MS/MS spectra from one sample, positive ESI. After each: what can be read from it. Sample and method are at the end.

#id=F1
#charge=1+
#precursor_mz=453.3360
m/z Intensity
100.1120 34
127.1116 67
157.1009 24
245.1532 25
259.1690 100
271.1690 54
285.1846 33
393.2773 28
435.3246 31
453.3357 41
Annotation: Precursor loses H2O to 435.3246. The ion is C30H45O3+. This scan alone may not settle the call. RT = 276 s

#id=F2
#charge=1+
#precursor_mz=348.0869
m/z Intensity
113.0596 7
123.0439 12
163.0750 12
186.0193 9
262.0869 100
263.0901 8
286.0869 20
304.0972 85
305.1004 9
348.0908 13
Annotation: Precursor loses CO2 to 304.0972, C3H2O3 to 262.0869. By mass alone: 123.0439 C7H7O2+, 113.0596 C6H9O2+. Ranked ion formulas (unconfirmed): C15H17F3NO3S+ 0.18. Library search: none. RT = 303 s

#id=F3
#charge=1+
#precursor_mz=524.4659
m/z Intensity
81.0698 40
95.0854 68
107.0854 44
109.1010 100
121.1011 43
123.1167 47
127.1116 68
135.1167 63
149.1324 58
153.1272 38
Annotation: Main product ions: 149.1324 C11H17+, 135.1167 C10H15+, 127.1116 C8H15O+, 123.1167 C9H15+, 109.1010 C8H13+, 95.0854 C7H11+. Best ion formula, uncertain: C32H62NO4+. RT = 439 s

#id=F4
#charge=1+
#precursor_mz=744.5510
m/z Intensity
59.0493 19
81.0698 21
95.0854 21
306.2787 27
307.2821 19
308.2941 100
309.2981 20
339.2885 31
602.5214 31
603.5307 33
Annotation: Precursor loses C2H8NO4P to 603.5307. Fragment formulas: 339.2885 C21H39O3+, 308.2941 C20H38NO+, 306.2787 C20H36NO+. Best ion formula, uncertain: C41H79NO8P+. Likely class: Glycerophospholipids. RT = 562 s

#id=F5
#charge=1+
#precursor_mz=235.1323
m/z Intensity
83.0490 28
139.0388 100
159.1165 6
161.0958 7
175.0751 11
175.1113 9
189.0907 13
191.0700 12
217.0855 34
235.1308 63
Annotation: Precursor loses C2H6O to 189.0907. By mass alone: 159.1165 C12H15+, 139.0388 C7H7O3+, 83.0490 C5H7O+. Formula: undetermined. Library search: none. RT = 250 s

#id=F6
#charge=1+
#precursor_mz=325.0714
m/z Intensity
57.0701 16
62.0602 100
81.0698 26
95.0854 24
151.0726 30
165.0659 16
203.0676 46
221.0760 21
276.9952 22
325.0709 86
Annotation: By mass alone: 95.0854 C7H11+, 81.0698 C6H9+, 62.0602 C2H8NO+. Formula: undetermined. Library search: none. RT = 134 s

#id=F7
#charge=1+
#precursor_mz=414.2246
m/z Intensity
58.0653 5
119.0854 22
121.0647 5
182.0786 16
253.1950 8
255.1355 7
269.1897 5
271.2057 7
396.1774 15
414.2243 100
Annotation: By mass alone: 121.0647 C8H9O+, 119.0854 C9H11+, 58.0653 C3H8N+. Formula: undetermined. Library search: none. RT = 322 s

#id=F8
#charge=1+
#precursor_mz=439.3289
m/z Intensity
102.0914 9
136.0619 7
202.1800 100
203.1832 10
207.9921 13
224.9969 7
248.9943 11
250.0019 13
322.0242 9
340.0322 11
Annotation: By mass alone: 136.0619 C5H6N5+, 102.0914 C5H12NO+. Formula: undetermined. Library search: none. RT = 23 s

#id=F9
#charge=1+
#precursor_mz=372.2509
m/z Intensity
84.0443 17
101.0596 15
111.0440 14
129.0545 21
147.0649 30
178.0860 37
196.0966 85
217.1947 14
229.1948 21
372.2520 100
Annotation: Fragment formulas: 196.0966 C10H14NO3+, 178.0860 C10H12NO2+. Ion C23H34NO3+, likely [M+H]+ of C23H33NO3; structure open. RT = 438 s

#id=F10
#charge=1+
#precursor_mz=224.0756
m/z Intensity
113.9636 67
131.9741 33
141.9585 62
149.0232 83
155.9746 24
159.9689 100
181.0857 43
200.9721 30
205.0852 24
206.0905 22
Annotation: Formula: undetermined. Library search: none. RT = 85 s

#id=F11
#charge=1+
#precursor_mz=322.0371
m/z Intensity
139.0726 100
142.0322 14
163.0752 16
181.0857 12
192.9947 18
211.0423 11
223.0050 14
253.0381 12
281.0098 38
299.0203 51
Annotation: Probably not a sample metabolite as such: iron adduct ion, FeC13H16NO5+. RT = 149 s

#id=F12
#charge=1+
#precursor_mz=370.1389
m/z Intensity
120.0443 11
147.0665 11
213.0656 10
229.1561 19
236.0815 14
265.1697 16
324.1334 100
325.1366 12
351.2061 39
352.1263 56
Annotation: Precursor loses CH2O2 to 324.1334. Peaks explained: 324.1334 C18H18N3O3+, 236.0815 C14H10N3O+, 213.0656 C12H9N2O2+, 120.0443 C7H6NO+. Ion C19H20N3O5+, likely [M+H]+ of C19H19N3O5; structure open. RT = 315 s

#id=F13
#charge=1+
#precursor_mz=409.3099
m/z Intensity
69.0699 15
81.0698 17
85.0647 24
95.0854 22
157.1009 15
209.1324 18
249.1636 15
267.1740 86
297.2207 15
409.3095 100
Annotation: Best ion formula, uncertain: C28H41O2+. This scan alone may not settle the call. RT = 310 s

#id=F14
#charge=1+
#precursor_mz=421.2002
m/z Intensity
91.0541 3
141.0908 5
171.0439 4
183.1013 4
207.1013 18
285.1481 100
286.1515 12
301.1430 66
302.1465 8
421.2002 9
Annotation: Fragments: 301.1430 C18H21O4+, 285.1481 C18H21O3+. Best ion formula, uncertain: C26H29O5+. RT = 355 s

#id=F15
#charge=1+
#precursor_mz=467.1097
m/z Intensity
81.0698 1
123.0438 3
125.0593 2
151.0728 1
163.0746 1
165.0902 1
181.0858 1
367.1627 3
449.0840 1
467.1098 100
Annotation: Best ion formula, uncertain: C23H24KO8+. Another ion of the same compound would help confirm this. RT = 248 s

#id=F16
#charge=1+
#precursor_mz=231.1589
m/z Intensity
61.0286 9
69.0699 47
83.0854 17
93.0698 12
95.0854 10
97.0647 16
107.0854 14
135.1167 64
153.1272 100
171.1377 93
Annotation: Precursor loses C2H4O2 to 171.1377. Main product ions: 171.1377 C10H19O2+, 153.1272 C10H17O+, 135.1167 C10H15+. [M+H]+ of C12H22O4; a weak lead is 11-methoxy-11-oxoundecanoic acid, COC(=O)CCCCCCCCCC(=O)O or something close to it. RT = 310 s.
Ranked candidates for C12H22O4 [M+H]+: 11-methoxy-11-oxoundecanoic acid, COC(=O)CCCCCCCCCC(=O)O 0.21; Dodecanedioic acid, O=C(O)CCCCCCCCCCC(=O)O 0.13; something else 0.66

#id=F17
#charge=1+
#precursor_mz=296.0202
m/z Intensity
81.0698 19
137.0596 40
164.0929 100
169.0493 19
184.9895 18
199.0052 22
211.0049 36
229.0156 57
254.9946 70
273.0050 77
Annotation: Probably not a sample metabolite as such: iron adduct ion, FeC11H14NO5+. RT = 49 s

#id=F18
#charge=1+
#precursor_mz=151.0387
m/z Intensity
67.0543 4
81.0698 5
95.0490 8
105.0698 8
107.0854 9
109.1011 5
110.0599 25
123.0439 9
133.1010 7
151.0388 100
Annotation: Precursor loses CO to 123.0439. The ion is C8H7O3+. This scan alone may not settle the call. RT = 270 s

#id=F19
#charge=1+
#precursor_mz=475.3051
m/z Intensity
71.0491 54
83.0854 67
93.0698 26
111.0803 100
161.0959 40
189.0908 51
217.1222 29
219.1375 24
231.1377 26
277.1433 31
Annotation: Ranked ion formulas (unconfirmed): C28H43O6+ 0.88. Assuming C28H43O6+: fragments: 189.0908 C12H13O2+, 111.0803 C7H11O+, 83.0854 C6H11+, 71.0491 C4H7O+. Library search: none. RT = 258 s

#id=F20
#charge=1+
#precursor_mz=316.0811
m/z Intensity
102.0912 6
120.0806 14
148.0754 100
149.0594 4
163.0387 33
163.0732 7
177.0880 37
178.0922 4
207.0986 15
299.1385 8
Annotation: By mass alone: 120.0806 C8H10N+, 102.0912 C5H12NO+. Formula: undetermined. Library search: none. RT = 230 s

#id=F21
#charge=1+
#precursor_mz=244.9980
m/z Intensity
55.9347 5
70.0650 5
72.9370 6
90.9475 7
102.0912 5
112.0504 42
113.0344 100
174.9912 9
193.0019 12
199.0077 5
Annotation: By mass alone: 113.0344 C4H5N2O2+. Formula: undetermined. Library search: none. RT = 20 s

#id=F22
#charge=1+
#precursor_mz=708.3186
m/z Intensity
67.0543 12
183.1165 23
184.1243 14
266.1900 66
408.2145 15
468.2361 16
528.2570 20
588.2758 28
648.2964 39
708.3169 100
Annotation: Precursor loses C2H4O2 to 648.2964, C6H12O6 to 528.2570. By mass alone: 67.0543 C5H7+. Formula: undetermined. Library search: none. RT = 361 s

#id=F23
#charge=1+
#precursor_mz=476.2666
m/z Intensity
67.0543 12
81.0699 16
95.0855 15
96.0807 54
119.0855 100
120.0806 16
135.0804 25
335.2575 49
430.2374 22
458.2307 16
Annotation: By mass alone: 135.0804 C9H11O+, 119.0855 C9H11+, 96.0807 C6H10N+. Ranked ion formulas (unconfirmed): C23H42NO7S+ 0.41. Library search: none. RT = 349 s

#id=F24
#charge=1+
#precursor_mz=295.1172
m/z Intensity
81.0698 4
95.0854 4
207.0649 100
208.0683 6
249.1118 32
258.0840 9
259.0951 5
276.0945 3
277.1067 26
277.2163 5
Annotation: Precursor loses H2O to 277.1067, CH2O2 to 249.1118. Assigned ions: 277.1067 C15H17O5+, 249.1118 C14H17O4+, 207.0649 C11H11O4+. [M+H]+ of C15H18O6; a weak lead is COc1c(C)c2c(c(O)c1CCC(C)C(=O)O)C(=O)OC2 or something close to it. RT = 264 s.
Ranked candidates for C15H18O6 [M+H]+: COc1c(C)c2c(c(O)c1CCC(C)C(=O)O)C(=O)OC2 0.22; something else 0.78

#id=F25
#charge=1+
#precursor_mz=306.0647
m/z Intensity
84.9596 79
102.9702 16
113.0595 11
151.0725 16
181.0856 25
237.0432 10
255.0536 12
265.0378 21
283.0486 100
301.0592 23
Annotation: By mass alone: 113.0595 C6H9O2+. Formula: undetermined. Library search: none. RT = 152 s

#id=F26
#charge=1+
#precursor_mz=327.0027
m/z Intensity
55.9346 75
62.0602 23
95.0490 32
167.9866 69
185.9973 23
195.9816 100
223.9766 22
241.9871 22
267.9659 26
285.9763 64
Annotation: Likely inorganic or metal-containing ion. RT = 43 s

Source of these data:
Species: Alternaria
Mass spectrometer: Q Exactive
Preparation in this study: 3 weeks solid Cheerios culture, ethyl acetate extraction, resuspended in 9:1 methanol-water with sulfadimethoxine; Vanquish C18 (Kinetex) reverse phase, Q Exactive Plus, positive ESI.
Time: 3 weeks
Extract: ethyl acetate
Material: fungal culture extract
Method: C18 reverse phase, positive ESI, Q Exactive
Data set: Chemical and Genetic Fungal Diversity
